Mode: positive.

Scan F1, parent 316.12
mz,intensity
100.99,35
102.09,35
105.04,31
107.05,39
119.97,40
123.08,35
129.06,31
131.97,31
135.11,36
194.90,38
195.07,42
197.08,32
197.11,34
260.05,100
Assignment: Tentative composition C17H19ClN3O+. Eluted at 56 s.

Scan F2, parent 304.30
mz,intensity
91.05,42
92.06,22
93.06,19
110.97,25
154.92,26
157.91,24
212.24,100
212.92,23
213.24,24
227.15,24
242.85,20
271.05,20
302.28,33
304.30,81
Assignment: Ion formula C21H38N+; adduct and structure open. Eluted at 327 s.

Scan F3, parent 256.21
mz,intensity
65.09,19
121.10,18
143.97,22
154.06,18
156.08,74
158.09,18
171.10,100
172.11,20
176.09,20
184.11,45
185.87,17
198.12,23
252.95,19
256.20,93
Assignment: Tentative composition C18H26N+. Eluted at 348 s.

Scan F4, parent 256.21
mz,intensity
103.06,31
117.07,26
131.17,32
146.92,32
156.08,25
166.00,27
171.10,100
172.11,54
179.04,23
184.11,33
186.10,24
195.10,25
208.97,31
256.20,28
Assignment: Tentative composition C18H26N+. This scan alone may not settle the call. Eluted at 349 s.

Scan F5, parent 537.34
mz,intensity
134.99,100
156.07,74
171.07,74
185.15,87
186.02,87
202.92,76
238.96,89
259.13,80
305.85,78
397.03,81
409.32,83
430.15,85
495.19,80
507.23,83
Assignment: Tentative composition C28H50NaO8+. This scan alone may not settle the call. Eluted at 353 s.

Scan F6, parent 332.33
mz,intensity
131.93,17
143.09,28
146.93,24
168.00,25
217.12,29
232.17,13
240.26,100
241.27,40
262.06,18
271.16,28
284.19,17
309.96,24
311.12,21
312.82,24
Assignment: Tentative composition C23H42N+. This scan alone may not settle the call. Eluted at 355 s.

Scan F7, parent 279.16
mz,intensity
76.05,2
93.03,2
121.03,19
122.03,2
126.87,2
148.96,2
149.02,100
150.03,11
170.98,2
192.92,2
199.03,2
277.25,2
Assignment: Ion C16H23O4+, likely [M+H]+ of C16H22O4; structure open. This scan alone may not settle the call. (p = 0.74). Eluted at 371 s.
Chance of each structure for C16H22O4 [M+H]+: Dibutyl phthalate, CCCCOC(=O)c1ccccc1C(=O)OCCCC: 0.13 | something else: 0.87

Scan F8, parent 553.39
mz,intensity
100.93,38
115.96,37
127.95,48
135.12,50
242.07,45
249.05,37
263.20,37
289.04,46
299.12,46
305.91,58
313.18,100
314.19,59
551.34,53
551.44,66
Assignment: Tentative composition C30H58NaO5S+. Another ion of the same compound would help confirm this. Eluted at 411 s.

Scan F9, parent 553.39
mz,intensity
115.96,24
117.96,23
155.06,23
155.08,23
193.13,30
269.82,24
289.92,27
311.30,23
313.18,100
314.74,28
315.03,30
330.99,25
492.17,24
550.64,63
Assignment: Tentative composition C30H58NaO5S+. Another ion of the same compound would help confirm this. Eluted at 413 s.

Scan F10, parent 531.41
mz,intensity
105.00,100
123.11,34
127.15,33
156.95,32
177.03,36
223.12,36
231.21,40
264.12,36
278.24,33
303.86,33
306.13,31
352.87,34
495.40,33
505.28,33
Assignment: Tentative composition C30H59O5S+. This scan alone may not settle the call. Eluted at 416 s.

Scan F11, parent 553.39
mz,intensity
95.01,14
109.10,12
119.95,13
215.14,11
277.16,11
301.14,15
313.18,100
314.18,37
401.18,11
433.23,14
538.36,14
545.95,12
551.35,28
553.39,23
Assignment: [M+Na]+ of C33H54O5; a weak lead is vitamin e succinate, Cc1c(C)c2c(c(C)c1OC(=O)CCC(=O)O)CCC(C)(CCCC(C)CCCC(C)CCCC(C)C)O2 or something close to it. This scan alone may not settle the call. (p = 0.52). Eluted at 417 s.
Chance of each structure for C33H54O5 [M+Na]+: vitamin e succinate, Cc1c(C)c2c(c(C)c1OC(=O)CCC(=O)O)CCC(C)(CCCC(C)CCCC(C)CCCC(C)C)O2: 0.52 | something else: 0.48

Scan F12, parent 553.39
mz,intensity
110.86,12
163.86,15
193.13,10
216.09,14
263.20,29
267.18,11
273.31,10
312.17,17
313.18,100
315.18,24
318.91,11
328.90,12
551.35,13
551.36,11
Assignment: Tentative composition C33H54NaO5+. This scan alone may not settle the call. Eluted at 419 s.

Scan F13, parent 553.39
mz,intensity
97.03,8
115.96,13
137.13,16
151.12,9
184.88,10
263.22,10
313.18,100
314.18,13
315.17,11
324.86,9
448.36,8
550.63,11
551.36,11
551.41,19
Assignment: [M+Na]+ of C33H54O5; a weak lead is vitamin e succinate, Cc1c(C)c2c(c(C)c1OC(=O)CCC(=O)O)CCC(C)(CCCC(C)CCCC(C)CCCC(C)C)O2 or something close to it. This scan alone may not settle the call. (p = 0.53). Eluted at 420 s.
Chance of each structure for C33H54O5 [M+Na]+: vitamin e succinate, Cc1c(C)c2c(c(C)c1OC(=O)CCC(=O)O)CCC(C)(CCCC(C)CCCC(C)CCCC(C)C)O2: 0.53 | something else: 0.47

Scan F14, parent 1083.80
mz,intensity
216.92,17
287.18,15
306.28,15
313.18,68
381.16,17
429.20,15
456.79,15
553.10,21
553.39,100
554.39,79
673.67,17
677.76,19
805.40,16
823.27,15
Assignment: Tentative composition C60H116NaO10S2+. Another ion of the same compound would help confirm this. Eluted at 420 s.

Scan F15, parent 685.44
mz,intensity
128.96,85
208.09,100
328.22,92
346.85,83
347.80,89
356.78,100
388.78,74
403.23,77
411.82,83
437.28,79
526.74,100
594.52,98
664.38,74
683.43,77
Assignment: Tentative composition C42H63NaO4P+. Another ion of the same compound would help confirm this. Eluted at 423 s.

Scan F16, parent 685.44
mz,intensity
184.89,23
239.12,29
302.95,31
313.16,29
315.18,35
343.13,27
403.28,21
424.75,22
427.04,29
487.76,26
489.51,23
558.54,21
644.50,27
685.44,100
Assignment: Ion formula C42H63NaO4P+; adduct and structure open. Another ion of the same compound would help confirm this. Eluted at 425 s.

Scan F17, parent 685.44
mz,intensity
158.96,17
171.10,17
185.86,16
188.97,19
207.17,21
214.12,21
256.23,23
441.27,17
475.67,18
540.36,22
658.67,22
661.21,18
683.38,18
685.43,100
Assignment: Tentative composition C42H63NaO4P+. Another ion of the same compound would help confirm this. Eluted at 440 s.

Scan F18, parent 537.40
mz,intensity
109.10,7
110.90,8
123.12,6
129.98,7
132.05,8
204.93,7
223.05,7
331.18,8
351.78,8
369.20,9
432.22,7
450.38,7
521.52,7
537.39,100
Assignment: Tentative composition C30H58NaO4S+. Another ion of the same compound would help confirm this. Eluted at 441 s.

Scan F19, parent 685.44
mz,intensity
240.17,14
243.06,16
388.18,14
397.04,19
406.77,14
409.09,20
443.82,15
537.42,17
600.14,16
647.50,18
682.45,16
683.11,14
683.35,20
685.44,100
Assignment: Tentative composition C42H63NaO4P+. Another ion of the same compound would help confirm this. Eluted at 441 s.

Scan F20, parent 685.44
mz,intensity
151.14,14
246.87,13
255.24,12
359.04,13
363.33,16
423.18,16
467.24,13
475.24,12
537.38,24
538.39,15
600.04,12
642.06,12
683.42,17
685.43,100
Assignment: Ion formula C42H63NaO4P+; adduct and structure open. Another ion of the same compound would help confirm this. Eluted at 458 s.

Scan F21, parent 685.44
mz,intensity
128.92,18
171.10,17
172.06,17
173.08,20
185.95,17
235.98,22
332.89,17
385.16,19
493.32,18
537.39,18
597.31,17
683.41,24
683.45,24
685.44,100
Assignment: Tentative composition C42H63NaO4P+. Another ion of the same compound would help confirm this. Eluted at 460 s.

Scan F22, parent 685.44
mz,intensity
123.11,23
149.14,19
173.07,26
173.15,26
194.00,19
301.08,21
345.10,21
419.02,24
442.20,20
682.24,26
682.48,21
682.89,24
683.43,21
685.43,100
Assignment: Ion formula C42H63NaO4P+; adduct and structure open. Another ion of the same compound would help confirm this. Eluted at 462 s.

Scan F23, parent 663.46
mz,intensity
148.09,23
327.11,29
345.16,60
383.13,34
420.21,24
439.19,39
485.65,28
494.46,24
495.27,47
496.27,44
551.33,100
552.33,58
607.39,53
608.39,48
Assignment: [M+H]+ of C42H63O4P; a weak lead is Tris(2,4-di-tert-butylphenyl)phosphate, CC(C)(C)c1ccc(OP(=O)(Oc2ccc(C(C)(C)C)cc2C(C)(C)C)Oc2ccc(C(C)(C)C)cc2C(C)(C)C)c(C(C)(C)C)c1 or something close to it. (p = 0.57). Eluted at 463 s.
Chance of each structure for C42H63O4P [M+H]+: Tris(2,4-di-tert-butylphenyl)phosphate, CC(C)(C)c1ccc(OP(=O)(Oc2ccc(C(C)(C)C)cc2C(C)(C)C)Oc2ccc(C(C)(C)C)cc2C(C)(C)C)c(C(C)(C)C)c1: 0.45 | tris(2,6-ditert-butylphenyl) phosphate, CC(C)(C)c1cccc(C(C)(C)C)c1OP(=O)(Oc1c(C(C)(C)C)cccc1C(C)(C)C)Oc1c(C(C)(C)C)cccc1C(C)(C)C: 0.06 | something else: 0.49

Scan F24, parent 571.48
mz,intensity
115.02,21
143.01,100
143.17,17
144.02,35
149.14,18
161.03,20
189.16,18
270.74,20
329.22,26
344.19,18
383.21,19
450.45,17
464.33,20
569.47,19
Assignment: Tentative composition C34H67O4S+. Eluted at 464 s.

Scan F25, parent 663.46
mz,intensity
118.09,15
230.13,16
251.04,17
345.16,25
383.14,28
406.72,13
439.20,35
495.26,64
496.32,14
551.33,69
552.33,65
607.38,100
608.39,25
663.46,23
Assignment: Tentative composition C42H64O4P+. Eluted at 464 s.

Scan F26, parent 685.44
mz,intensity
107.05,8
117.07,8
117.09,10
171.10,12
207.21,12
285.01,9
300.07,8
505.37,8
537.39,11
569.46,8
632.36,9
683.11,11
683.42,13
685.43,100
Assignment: Tentative composition C42H63NaO4P+. Another ion of the same compound would help confirm this. Eluted at 477 s.

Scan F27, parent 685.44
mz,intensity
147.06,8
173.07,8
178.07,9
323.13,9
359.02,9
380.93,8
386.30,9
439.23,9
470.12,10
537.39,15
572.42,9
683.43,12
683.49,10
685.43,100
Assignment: Ion formula C42H63NaO4P+; adduct and structure open. Another ion of the same compound would help confirm this. Eluted at 478 s.

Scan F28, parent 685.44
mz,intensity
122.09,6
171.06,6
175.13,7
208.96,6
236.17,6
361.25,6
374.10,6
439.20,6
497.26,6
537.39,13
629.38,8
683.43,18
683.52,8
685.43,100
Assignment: Ion formula C42H63NaO4P+; adduct and structure open. Another ion of the same compound would help confirm this. Eluted at 479 s.

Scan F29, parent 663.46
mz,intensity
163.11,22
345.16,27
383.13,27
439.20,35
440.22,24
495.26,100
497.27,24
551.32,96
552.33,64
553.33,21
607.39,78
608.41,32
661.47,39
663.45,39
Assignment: [M+H]+ of C42H63O4P; a weak lead is Tris(2,4-di-tert-butylphenyl)phosphate, CC(C)(C)c1ccc(OP(=O)(Oc2ccc(C(C)(C)C)cc2C(C)(C)C)Oc2ccc(C(C)(C)C)cc2C(C)(C)C)c(C(C)(C)C)c1 or something close to it. Class: Organic phosphoric acids and derivatives. (p = 0.58). Eluted at 480 s.
Chance of each structure for C42H63O4P [M+H]+: Tris(2,4-di-tert-butylphenyl)phosphate, CC(C)(C)c1ccc(OP(=O)(Oc2ccc(C(C)(C)C)cc2C(C)(C)C)Oc2ccc(C(C)(C)C)cc2C(C)(C)C)c(C(C)(C)C)c1: 0.45 | tris(2,6-ditert-butylphenyl) phosphate, CC(C)(C)c1cccc(C(C)(C)C)c1OP(=O)(Oc1c(C(C)(C)C)cccc1C(C)(C)C)Oc1c(C(C)(C)C)cccc1C(C)(C)C: 0.08 | something else: 0.47

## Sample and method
Instrument: maXis
Extract: methanol
Dose: 10 µM
Run type: standard
Data set: NIH Pharmacologically Active Library
